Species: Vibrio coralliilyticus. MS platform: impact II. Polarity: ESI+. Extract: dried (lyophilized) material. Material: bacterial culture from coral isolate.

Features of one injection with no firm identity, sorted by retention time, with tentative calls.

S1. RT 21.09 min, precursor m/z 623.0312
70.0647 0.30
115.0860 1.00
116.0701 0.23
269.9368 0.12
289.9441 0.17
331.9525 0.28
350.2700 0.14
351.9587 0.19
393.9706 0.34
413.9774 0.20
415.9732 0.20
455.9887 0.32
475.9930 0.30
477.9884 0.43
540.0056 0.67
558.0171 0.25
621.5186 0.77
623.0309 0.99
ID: By mass alone: 116.0701 C5H10NO2+, 115.0860 C5H11N2O+, 70.0647 C4H8N+. Commonly read as 70.0647 (proline immonium), though other structures fit.

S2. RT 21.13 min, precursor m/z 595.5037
70.0648 0.37 C4H8N+
81.0699 0.03
83.0853 0.03
95.0844 0.04
97.1013 0.04 C7H13+
109.1009 0.02
113.0709 0.03
115.0865 1.00 C5H11N2O+
116.0704 0.23 C5H10NO2+
116.0899 0.06
121.1014 0.02
133.0973 0.07 C5H13N2O2+
135.1155 0.02
159.0766 0.03
323.2697 0.04 C19H35N2O2+
324.2539 0.07 C19H34NO3+
595.5039 0.56 C35H67N2O5+ (precursor)
ID: Likely formula C35H66N2O5 ([M+H]+, ion C35H67N2O5+). Confidence 0.98.
Possible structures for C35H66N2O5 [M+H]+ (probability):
  0.30 CCCCCCC=CCCCCCCCC(=O)OC(CCCCCC)CCCCCCC(=O)NC(CCCN)C(=O)O
  0.07 CCCCC=CCCCCCCCC(=O)OC(CCCCCCCC)CCCCCCC(=O)NC(CCCN)C(=O)O
  0.63 other

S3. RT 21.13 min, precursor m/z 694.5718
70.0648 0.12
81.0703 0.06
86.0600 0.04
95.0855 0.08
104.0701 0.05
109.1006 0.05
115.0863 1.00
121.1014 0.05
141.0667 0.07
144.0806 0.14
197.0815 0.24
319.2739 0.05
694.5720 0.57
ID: Ranked ion formulas (unconfirmed): C40H76N3O6+ 0.08. By mass alone: 144.0806 C10H10N+, 115.0863 C5H11N2O+, 109.1006 C8H13+, 104.0701 C4H10NO2+, 95.0855 C7H11+, 81.0703 C6H9+, 70.0648 C4H8N+.

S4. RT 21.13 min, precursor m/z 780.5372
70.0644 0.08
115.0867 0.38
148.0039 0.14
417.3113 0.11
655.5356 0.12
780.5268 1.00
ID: By mass alone: 115.0867 C5H11N2O+, 70.0644 C4H8N+. Commonly read as 70.0644 (proline immonium), though other structures fit.

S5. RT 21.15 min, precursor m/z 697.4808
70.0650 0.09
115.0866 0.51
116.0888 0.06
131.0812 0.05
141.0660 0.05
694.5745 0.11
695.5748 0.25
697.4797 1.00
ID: By mass alone: 141.0660 C6H9N2O2+, 131.0812 C5H11N2O2+, 115.0866 C5H11N2O+, 70.0650 C4H8N+. Commonly read as 70.0650 (proline immonium), though other structures fit.

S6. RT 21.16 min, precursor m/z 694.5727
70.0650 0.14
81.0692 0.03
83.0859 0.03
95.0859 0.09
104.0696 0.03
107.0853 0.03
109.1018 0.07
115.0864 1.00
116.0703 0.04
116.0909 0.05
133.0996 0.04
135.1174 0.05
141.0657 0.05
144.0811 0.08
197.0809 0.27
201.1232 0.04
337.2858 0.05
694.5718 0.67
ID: Ranked ion formulas (unconfirmed): C40H76N3O6+ 0.18. By mass alone: 144.0811 C10H10N+, 141.0657 C6H9N2O2+, 135.1174 C10H15+, 115.0864 C5H11N2O+, 109.1018 C8H13+, 95.0859 C7H11+, 70.0650 C4H8N+.

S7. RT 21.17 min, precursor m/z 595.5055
70.0651 0.30 C4H8N+
81.0701 0.04 C6H9+
83.0855 0.03
95.0855 0.05 C7H11+
97.1021 0.03
109.1013 0.04
115.0866 1.00 C5H11N2O+
116.0707 0.24 C5H10NO2+
116.0890 0.05
133.0972 0.09 C5H13N2O2+
159.0768 0.04 C6H11N2O3+
305.2588 0.03
323.2701 0.03
324.2531 0.07 C19H34NO3+
595.5037 0.55 C35H67N2O5+ (precursor)
ID: Likely formula C35H66N2O5 ([M+H]+, ion C35H67N2O5+). Class: Carboxylic acids and derivatives. Confidence 0.98.
Possible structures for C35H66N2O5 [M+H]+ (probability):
  0.30 CCCCCCC=CCCCCCCCC(=O)OC(CCCCCC)CCCCCCC(=O)NC(CCCN)C(=O)O
  0.07 CCCCC=CCCCCCCCC(=O)OC(CCCCCCCC)CCCCCCC(=O)NC(CCCN)C(=O)O
  0.63 other

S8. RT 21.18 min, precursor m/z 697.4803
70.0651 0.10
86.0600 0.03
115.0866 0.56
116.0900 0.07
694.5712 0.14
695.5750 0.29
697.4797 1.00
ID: By mass alone: 115.0866 C5H11N2O+, 86.0600 C4H8NO+, 70.0651 C4H8N+. Commonly read as 70.0651 (proline immonium), though other structures fit.

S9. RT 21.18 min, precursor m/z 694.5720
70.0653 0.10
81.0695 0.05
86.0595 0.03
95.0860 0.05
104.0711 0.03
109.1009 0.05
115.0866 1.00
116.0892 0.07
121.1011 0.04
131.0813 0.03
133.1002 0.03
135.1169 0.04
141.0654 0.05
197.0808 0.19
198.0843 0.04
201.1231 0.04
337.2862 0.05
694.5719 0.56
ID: By mass alone: 141.0654 C6H9N2O2+, 115.0866 C5H11N2O+, 109.1009 C8H13+, 70.0653 C4H8N+.

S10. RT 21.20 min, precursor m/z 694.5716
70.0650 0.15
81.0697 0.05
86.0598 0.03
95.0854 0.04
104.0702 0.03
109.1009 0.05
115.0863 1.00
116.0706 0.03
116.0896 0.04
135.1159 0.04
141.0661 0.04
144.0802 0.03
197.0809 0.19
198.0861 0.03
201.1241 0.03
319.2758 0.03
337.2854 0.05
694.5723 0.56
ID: By mass alone: 115.0863 C5H11N2O+, 70.0650 C4H8N+.

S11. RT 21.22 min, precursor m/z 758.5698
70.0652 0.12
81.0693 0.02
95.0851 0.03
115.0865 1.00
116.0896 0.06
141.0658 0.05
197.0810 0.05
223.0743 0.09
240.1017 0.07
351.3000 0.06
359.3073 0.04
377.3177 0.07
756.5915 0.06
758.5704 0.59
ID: By mass alone: 141.0658 C6H9N2O2+, 115.0865 C5H11N2O+, 70.0652 C4H8N+.

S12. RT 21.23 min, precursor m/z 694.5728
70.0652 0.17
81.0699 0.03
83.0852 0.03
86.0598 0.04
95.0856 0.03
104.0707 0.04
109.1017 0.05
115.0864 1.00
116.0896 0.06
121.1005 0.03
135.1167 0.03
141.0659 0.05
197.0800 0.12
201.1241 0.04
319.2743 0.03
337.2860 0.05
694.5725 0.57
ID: Ranked ion formulas (unconfirmed): C40H76N3O6+ 0.18. By mass alone: 141.0659 C6H9N2O2+, 115.0864 C5H11N2O+, 109.1017 C8H13+, 70.0652 C4H8N+. Commonly read as 70.0652 (proline immonium), though other structures fit.

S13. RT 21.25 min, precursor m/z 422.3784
134.0961 0.32 C9H12N+
148.1121 0.06 C10H14N+
336.2683 0.06 C24H34N+
337.2738 0.04
422.3781 1.00 C30H48N+ (precursor)
ID: Likely formula C30H47N ([M+H]+, ion C30H48N+). Class: Benzene and substituted derivatives. Confidence 0.72.

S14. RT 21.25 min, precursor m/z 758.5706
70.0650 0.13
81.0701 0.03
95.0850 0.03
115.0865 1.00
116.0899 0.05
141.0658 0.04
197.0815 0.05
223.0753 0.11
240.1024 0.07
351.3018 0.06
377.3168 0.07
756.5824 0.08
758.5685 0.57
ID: By mass alone: 115.0865 C5H11N2O+, 70.0650 C4H8N+.

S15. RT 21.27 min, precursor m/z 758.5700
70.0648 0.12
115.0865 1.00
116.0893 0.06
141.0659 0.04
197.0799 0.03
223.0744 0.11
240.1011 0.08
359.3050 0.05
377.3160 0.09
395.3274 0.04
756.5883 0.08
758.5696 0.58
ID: By mass alone: 115.0865 C5H11N2O+, 70.0648 C4H8N+.
